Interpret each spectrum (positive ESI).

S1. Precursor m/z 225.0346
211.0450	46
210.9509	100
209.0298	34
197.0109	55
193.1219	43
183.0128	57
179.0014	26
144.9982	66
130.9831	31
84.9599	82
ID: Unassigned. The spectrum may be mixed. Observed at 604 s. Energy setting: 32.

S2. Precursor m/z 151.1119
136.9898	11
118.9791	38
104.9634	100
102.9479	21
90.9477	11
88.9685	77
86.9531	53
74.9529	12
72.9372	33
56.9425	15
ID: Best ion formula, uncertain: C10H15O+. May be an in-source fragment. Much of the strong signal is not assigned to this ion. The spectrum may be mixed. Observed at 602 s. Energy setting: 32.

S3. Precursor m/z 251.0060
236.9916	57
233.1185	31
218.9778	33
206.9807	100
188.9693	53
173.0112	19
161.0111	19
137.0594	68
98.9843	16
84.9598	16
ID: Reads as inorganic or metal-containing ion. (p = 0.80) The spectrum may be mixed. Observed at 605 s. Energy setting: 32.

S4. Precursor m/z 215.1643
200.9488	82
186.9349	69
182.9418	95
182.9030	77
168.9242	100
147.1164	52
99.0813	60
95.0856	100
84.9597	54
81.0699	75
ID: Likely formula C12H22O3 ([M+H]+, ion C12H23O3+). The spectrum may be mixed. Observed at 599 s. Energy setting: 32.

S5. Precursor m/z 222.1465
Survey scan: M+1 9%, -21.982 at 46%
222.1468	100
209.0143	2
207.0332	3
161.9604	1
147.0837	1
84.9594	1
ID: Reads as siloxane background ion. This scan alone may not settle the call. (p = 0.93). Observed at 596 s. Energy setting: 32.

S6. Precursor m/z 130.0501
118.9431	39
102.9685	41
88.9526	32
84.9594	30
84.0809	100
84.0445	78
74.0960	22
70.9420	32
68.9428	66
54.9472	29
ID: Likely formula C5H7NO3 ([M+H]+, ion C5H8NO3+). Much of the strong signal is not assigned to this ion. The spectrum may be mixed. Observed at 602 s. Energy setting: 32.

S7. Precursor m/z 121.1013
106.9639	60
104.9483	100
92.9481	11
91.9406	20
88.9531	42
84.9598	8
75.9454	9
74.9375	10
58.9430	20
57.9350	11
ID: Reads as inorganic or metal-containing ion. (p = 0.80) The spectrum may be mixed. Observed at 602 s. Energy setting: 32.

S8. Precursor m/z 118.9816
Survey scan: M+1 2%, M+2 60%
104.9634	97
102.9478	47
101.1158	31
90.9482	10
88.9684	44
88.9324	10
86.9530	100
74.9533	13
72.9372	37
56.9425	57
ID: Reads as inorganic or metal-containing ion. (p = 0.80). Observed at 602 s. Energy setting: 32.

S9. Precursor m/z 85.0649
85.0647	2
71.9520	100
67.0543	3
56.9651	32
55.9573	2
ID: The ion is C5H9O+. May be an in-source fragment. The spectrum may be mixed. Observed at 597 s. Energy setting: 32.

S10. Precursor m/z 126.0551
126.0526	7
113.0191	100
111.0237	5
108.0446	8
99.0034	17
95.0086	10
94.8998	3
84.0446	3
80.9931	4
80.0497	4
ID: Best ion formula, uncertain: C6H8NO2+. Much of the strong signal is not assigned to this ion. The spectrum may be mixed. Observed at 598 s. Energy setting: 32.

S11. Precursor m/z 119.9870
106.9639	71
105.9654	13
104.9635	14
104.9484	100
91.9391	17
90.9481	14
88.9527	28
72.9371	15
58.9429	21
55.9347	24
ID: Reads as inorganic or metal-containing ion. (p = 0.80) The spectrum may be mixed. Observed at 599 s. Energy setting: 32.

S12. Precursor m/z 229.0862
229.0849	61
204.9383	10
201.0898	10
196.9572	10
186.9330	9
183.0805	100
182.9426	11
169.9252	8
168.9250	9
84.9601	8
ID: Best ion formula, uncertain: C14H13O3+. (p = 0.59) The spectrum may be mixed. Observed at 605 s. Energy setting: 32.
Assigned peaks: 183.0805 = C13H11O+ loss of CH2O2; 229.0849 = C14H13O3+ precursor
Chance of each structure for C14H12O3 [M+H]+: 2-(3-phenoxyphenyl)acetic acid, O=C(O)Cc1cccc(Oc2ccccc2)c1 0.06; 2-(4-phenoxyphenyl)acetic acid, O=C(O)Cc1ccc(Oc2ccccc2)cc1 0.05; something else 0.89

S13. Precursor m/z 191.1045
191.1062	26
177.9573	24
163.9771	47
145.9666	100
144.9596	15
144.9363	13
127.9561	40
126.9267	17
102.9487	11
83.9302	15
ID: Reads as inorganic or metal-containing ion. (p = 0.80) The spectrum may be mixed. Observed at 604 s. Energy setting: 32.

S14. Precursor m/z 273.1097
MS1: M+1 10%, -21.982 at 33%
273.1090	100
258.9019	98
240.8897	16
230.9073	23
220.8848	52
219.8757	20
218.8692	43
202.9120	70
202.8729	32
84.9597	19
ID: The ion is C14H18NaO4+. Another ion of the same compound would help confirm this. Much of the strong signal is not assigned to this ion. Observed at 605 s. Energy setting: 32.

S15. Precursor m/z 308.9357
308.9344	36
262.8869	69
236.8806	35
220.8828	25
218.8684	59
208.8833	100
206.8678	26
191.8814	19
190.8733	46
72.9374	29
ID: Reads as inorganic or metal-containing ion. (p = 0.80) The spectrum may be mixed. Observed at 599 s. Energy setting: 32.

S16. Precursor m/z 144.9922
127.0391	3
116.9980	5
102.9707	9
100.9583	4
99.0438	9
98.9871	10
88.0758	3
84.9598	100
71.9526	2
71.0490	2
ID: Reads as inorganic or metal-containing ion. This scan alone may not settle the call. (p = 0.78) The spectrum may be mixed. Observed at 601 s. Energy setting: 32.

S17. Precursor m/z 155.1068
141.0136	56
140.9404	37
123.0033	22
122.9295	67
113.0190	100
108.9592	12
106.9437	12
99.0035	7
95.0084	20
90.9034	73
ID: The ion is C9H15O2+. May be an in-source fragment. Much of the strong signal is not assigned to this ion. The spectrum may be mixed. Observed at 599 s. Energy setting: 32.

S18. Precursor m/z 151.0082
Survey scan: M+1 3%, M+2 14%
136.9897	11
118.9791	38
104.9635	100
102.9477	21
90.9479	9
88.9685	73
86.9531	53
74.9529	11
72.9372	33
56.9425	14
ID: Reads as inorganic or metal-containing ion. (p = 0.80). Observed at 605 s. Energy setting: 32.

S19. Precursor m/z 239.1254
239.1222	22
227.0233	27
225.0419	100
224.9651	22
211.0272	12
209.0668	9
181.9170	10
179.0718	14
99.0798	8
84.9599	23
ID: Reads as siloxane background ion. (p = 0.95) The spectrum may be mixed. Observed at 603 s. Energy setting: 32.

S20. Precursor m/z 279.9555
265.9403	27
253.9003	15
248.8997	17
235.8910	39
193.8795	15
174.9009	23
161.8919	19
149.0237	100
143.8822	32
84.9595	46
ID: Reads as inorganic or metal-containing ion. (p = 0.80). Observed at 605 s. Energy setting: 32.

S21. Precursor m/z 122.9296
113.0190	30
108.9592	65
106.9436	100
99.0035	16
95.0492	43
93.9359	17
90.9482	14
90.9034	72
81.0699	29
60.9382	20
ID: Neutral losses: CH4O to 90.9034. The spectrum may be mixed. Observed at 595 s. Energy setting: 32.

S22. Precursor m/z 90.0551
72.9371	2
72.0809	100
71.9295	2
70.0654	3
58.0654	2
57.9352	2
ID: Best ion formula, uncertain: C3H8NO2+. Much of the strong signal is not assigned to this ion. The spectrum may be mixed. Observed at 603 s. Energy setting: 32.

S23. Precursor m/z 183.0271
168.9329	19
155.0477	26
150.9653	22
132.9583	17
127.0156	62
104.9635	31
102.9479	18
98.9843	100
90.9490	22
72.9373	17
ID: Reads as inorganic or metal-containing ion. (p = 0.80) The spectrum may be mixed. Observed at 602 s. Energy setting: 32.

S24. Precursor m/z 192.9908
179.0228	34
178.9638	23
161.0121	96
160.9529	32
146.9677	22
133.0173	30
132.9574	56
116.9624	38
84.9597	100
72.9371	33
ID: Reads as inorganic or metal-containing ion. (p = 0.80) The spectrum may be mixed. Observed at 601 s. Energy setting: 32.

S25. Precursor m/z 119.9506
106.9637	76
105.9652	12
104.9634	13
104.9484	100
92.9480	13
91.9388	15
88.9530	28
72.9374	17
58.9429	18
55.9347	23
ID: Reads as inorganic or metal-containing ion. (p = 0.80) The spectrum may be mixed. Observed at 602 s. Energy setting: 32.

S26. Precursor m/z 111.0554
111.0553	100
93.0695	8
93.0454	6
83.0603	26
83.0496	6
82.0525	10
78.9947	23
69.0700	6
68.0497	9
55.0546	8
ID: Likely formula C5H6N2O ([M+H]+, ion C5H7N2O+). (p = 0.85) The spectrum may be mixed. Observed at 598 s. Energy setting: 32.
Assigned peaks: 55.0546 = C4H7+ loss of CN2O; 68.0497 = C4H6N+ loss of HNCO; 83.0603 = C4H7N2+ loss of CO; 93.0454 = C5H5N2+ loss of H2O; 111.0553 = C5H7N2O+ precursor
Chance of each structure for C5H6N2O [M+H]+: Imidazole-4-acetaldehyde, O=CCc1c[nH]cn1 0.44; something else 0.56

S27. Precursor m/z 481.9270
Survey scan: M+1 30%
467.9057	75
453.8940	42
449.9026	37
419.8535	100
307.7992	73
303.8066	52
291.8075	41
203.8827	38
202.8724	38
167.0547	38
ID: Reads as inorganic or metal-containing ion. (p = 0.80). Observed at 605 s. Energy setting: 32.

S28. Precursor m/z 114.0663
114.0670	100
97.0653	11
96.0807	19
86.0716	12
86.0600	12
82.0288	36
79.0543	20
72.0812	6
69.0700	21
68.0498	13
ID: The ion is C4H8N3O+. The spectrum may be mixed. Observed at 606 s. Energy setting: 32.

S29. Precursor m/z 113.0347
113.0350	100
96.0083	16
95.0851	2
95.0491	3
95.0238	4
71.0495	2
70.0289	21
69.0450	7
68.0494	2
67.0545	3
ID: [M+H]+ of C4H4N2O2; best candidate, uncertain: Uracil, O=c1cc[nH]c(=O)[nH]1. (p = 0.65) The spectrum may be mixed. Observed at 600 s. Energy setting: 32.
Assigned peaks: 69.0450 = C3H5N2+ loss of CO2; 70.0289 = C3H4NO+ loss of HNCO; 95.0238 = C4H3N2O+ loss of H2O; 96.0083 = C4H2NO2+ loss of NH3; 113.0350 = C4H5N2O2+ precursor
Chance of each structure for C4H4N2O2 [M+H]+: Uracil, O=c1cc[nH]c(=O)[nH]1 0.65; something else 0.35

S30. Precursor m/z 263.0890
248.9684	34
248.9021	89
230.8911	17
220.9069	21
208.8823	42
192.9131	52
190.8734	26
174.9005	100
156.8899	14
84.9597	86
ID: Reads as inorganic or metal-containing ion. (p = 0.80) The spectrum may be mixed. Observed at 600 s. Energy setting: 32.

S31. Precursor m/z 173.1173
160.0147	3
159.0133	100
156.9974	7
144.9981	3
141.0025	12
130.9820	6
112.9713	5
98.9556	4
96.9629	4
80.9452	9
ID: The ion is C9H17O3+. May be an in-source fragment. Much of the strong signal is not assigned to this ion. The spectrum may be mixed. Observed at 602 s. Energy setting: 32.

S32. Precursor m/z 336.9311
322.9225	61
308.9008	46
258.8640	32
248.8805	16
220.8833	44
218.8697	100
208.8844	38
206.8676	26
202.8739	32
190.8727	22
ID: Reads as inorganic or metal-containing ion. (p = 0.80) The spectrum may be mixed. Observed at 602 s. Energy setting: 32.

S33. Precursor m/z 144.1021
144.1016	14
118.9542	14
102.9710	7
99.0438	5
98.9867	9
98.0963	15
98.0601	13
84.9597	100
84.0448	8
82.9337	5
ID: The ion is C7H14NO2+. Much of the strong signal is not assigned to this ion. The spectrum may be mixed. Observed at 601 s. Energy setting: 32.

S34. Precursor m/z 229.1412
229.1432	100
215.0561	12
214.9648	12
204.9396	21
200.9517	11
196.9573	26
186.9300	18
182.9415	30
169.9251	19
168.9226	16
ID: Reads as inorganic or metal-containing ion. (p = 0.80) The spectrum may be mixed. Observed at 599 s. Energy setting: 32.

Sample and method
Species: Homo sapiens
Mass spectrometer: Thermo Q Exactive HF-X Orbitrap
Preparation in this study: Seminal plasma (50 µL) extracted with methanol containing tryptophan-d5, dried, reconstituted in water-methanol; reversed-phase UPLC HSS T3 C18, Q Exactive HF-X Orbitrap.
Sample metadata: run type: standard; material: NIST SRM 1950 blood plasma; chromatography: Reversed phase; Acquity UPLC HSS T3 C18 (100 x 2.1mm, 1.8um)
Project: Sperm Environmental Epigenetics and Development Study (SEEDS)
